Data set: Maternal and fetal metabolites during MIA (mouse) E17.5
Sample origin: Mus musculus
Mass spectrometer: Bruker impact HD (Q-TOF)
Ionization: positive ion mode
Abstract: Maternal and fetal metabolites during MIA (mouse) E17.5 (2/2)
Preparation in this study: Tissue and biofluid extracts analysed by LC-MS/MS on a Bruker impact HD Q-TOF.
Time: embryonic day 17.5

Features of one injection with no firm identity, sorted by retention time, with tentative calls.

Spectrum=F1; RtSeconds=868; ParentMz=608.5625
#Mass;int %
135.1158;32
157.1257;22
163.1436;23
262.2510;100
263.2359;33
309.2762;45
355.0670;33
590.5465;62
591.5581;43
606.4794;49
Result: Small ions: 163.1436 C7H19N2O2+, 135.1158 C10H15+.

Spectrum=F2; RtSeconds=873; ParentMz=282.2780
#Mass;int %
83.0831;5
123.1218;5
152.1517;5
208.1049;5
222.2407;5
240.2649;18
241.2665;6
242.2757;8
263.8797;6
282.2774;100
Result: Tentative composition C18H36NO+. Possibly formed in the source.

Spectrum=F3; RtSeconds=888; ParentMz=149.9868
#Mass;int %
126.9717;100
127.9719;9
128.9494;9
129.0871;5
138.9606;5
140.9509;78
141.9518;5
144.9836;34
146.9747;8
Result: Reads as inorganic or metal-containing ion.

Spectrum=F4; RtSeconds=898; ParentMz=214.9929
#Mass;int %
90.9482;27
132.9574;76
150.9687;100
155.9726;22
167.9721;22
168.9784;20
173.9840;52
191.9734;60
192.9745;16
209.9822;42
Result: Reads as inorganic or metal-containing ion.

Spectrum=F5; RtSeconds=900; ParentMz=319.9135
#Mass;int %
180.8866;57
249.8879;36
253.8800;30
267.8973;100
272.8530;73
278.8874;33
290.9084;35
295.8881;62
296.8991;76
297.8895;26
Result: Reads as inorganic or metal-containing ion.

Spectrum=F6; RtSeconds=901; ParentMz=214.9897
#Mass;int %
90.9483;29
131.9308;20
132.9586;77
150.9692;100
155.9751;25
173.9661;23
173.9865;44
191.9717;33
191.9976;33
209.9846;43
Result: Reads as inorganic or metal-containing ion.
